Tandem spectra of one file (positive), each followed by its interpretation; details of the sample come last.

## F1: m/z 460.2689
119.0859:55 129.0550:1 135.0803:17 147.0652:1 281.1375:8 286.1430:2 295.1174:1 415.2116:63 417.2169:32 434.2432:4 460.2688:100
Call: Tentative composition C26H38NO6+. RT = 0.6 min.
Assigned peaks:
  119.0859 = C9H11+
  135.0803 = C9H11O+
  281.1375 = C15H21O5+
  415.2116 = C24H31O6+ loss of C2H7N
  460.2688 = C26H38NO6+ precursor

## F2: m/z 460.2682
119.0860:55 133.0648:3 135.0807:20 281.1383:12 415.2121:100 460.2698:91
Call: Tentative composition C26H38NO6+. RT = 0.9 min.
Assigned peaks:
  119.0860 = C9H11+
  135.0807 = C9H11O+
  281.1383 = C15H21O5+
  415.2121 = C24H31O6+ loss of C2H7N
  460.2698 = C26H38NO6+ precursor

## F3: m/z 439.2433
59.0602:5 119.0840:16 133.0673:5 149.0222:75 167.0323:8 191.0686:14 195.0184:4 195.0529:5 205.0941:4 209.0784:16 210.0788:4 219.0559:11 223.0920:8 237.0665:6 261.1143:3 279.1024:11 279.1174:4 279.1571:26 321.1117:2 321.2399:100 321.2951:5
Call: Unassigned. RT = 1.1 min

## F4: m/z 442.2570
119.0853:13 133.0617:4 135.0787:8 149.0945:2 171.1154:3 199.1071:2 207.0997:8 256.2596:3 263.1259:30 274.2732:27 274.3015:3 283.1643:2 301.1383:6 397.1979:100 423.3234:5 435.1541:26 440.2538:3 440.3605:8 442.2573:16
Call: Losses from the precursor: C2H7N to 397.1979. By mass alone: 119.0853 C9H11+. RT = 1.2 min

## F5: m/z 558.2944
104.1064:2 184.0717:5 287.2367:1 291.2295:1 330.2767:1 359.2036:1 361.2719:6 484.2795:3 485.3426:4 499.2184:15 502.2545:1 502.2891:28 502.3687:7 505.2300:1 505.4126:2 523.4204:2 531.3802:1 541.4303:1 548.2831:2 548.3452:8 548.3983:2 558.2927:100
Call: Tentative composition C26H50KNO7P+. This ion alone may not settle the call. RT = 1.5 min

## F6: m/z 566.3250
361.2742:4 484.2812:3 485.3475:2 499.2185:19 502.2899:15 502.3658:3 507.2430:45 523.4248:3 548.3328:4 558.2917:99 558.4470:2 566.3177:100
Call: The ion is C28H50NNaO7P+. RT = 1.5 min

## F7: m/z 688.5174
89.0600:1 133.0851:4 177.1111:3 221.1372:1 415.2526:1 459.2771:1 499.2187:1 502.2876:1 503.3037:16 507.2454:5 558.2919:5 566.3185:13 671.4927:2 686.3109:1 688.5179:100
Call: Ion C34H74NO12+, likely [M+NH4]+ of C34H70O12; structure open. RT = 1.5 min.
Structure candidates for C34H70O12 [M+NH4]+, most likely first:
  CCCCCCCCCCCCOCCOCCOCCOCCOCCOCCOCCOCCOCCOCCOCCO: 15%
  CCCCCCCCCCC(C)OCCOCCOCCOCCOCCOCCOCCOCCOCCOCCOCCO (in silico): 3%
  not listed: 82%
Assigned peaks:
  89.0600 = C4H9O2+
  133.0851 = C6H13O3+
  177.1111 = C8H17O4+
  221.1372 = C10H21O5+
  459.2771 = C20H43O11+
  503.3037 = C22H47O12+
  671.4927 = C34H71O12+ loss of NH3
  688.5179 = C34H74NO12+ precursor

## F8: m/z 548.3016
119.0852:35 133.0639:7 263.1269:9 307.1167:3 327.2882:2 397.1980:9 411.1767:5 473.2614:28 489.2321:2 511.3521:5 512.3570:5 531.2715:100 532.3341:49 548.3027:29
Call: Ion C33H42NO6+, likely [M+NH4]+ of C33H38O6; structure open. This scan alone may not settle the call. RT = 2.1 min.
Assigned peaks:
  119.0852 = C9H11+
  133.0639 = C9H9O+
  263.1269 = C15H19O4+
  397.1980 = C24H29O5+
  411.1767 = C24H27O6+
  531.2715 = C33H39O6+ loss of NH3
  548.3027 = C33H42NO6+ precursor

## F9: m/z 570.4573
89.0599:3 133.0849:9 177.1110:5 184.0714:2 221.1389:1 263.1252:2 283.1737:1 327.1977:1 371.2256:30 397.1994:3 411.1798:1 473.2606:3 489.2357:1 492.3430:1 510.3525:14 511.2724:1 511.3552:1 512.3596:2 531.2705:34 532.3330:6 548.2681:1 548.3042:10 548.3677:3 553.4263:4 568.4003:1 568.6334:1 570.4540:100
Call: Ion C29H64NO9+, likely [M+NH4]+ of C29H60O9; structure open. RT = 2.1 min

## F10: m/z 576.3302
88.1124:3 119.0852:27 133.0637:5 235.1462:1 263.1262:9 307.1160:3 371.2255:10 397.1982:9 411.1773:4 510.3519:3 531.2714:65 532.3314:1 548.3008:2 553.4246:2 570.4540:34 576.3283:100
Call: Losses from the precursor: C2H7N to 531.2714. By mass alone: 119.0852 C9H11+. RT = 2.1 min

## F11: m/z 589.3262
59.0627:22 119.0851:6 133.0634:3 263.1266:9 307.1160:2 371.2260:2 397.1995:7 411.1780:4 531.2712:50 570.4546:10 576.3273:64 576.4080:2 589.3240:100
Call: Tentative composition C35H45N2O6+. This ion alone may not settle the call. RT = 2.1 min

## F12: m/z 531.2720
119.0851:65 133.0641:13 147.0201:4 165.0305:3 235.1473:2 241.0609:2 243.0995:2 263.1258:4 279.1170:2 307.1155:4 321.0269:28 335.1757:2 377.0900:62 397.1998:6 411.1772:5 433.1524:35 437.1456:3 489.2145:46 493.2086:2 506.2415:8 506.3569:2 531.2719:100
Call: Tentative composition C33H39O6+. This ion alone may not settle the call. RT = 2.1 min

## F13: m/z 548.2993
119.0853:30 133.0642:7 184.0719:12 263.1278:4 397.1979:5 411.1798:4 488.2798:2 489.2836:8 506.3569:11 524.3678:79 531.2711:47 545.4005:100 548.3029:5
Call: Tentative composition C33H42NO6+. This scan alone may not settle the call. Much of the strong signal is not assigned to this ion. RT = 2.4 min

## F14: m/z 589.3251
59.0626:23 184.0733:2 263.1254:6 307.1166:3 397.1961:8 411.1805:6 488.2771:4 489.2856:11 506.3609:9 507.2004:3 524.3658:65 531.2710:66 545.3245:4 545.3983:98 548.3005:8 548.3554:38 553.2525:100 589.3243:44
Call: Tentative composition C35H45N2O6+. This ion alone may not settle the call. Much of the strong signal is not assigned to this ion. RT = 2.4 min

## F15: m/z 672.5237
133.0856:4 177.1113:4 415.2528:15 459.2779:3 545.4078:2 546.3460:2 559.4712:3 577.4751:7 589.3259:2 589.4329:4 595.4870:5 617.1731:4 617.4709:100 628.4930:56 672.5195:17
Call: Tentative composition C34H74NO11+. This scan alone may not settle the call. RT = 2.4 min

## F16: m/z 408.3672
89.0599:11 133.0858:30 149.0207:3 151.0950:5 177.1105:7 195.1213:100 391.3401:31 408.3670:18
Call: [M+NH4]+ of C22H46O5; a weak lead is 2-[2-[2-(2-tetradecoxyethoxy)ethoxy]ethoxy]ethanol, CCCCCCCCCCCCCCOCCOCCOCCOCCO or something close to it. RT = 2.6 min.
Structure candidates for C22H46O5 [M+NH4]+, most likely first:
  2-[2-[2-(2-tetradecoxyethoxy)ethoxy]ethoxy]ethanol, CCCCCCCCCCCCCCOCCOCCOCCOCCO: 51%
  not listed: 49%
Assigned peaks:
  151.0950 = C6H15O4+
  195.1213 = C8H19O5+
  391.3401 = C22H47O5+ loss of NH3
  408.3670 = C22H50NO5+ precursor

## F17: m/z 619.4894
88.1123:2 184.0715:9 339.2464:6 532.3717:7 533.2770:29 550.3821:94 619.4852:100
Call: The ion is C36H68NaO6+. This ion alone may not settle the call. Much of the strong signal is not assigned to this ion. RT = 2.7 min

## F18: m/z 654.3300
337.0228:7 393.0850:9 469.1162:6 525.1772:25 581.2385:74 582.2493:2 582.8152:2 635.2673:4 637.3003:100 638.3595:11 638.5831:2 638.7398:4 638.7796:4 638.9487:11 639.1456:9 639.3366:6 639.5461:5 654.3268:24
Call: Tentatively CC(C)(C)c1ccc(OP2(=O)OCC3(CO2)COP(=O)(Oc2ccc(C(C)(C)C)cc2C(C)(C)C)OC3)c(C(C)(C)C)c1 (C33H50O8P2, [M+NH4]+). RT = 2.7 min.
Structure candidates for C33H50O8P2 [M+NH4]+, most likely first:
  CC(C)(C)c1ccc(OP2(=O)OCC3(CO2)COP(=O)(Oc2ccc(C(C)(C)C)cc2C(C)(C)C)OC3)c(C(C)(C)C)c1: 63%
  not listed: 37%
Assigned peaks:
  393.0850 = C15H23O8P2+
  469.1162 = C21H27O8P2+
  525.1772 = C25H35O8P2+
  581.2385 = C29H43O8P2+ loss of C4H11N
  637.3003 = C33H51O8P2+ loss of NH3
  654.3268 = C33H54NO8P2+ precursor

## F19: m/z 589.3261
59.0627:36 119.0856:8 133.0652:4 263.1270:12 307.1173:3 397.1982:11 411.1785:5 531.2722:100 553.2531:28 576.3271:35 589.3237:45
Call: Tentative composition C35H45N2O6+. This ion alone may not settle the call. RT = 2.8 min.
Assigned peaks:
  119.0856 = C9H11+
  263.1270 = C15H19O4+
  397.1982 = C24H29O5+
  411.1785 = C24H27O6+
  531.2722 = C33H39O6+ loss of C2H6N2
  589.3237 = C35H45N2O6+ precursor

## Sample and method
Organism: Homo sapiens
This injection: material: plasma
Data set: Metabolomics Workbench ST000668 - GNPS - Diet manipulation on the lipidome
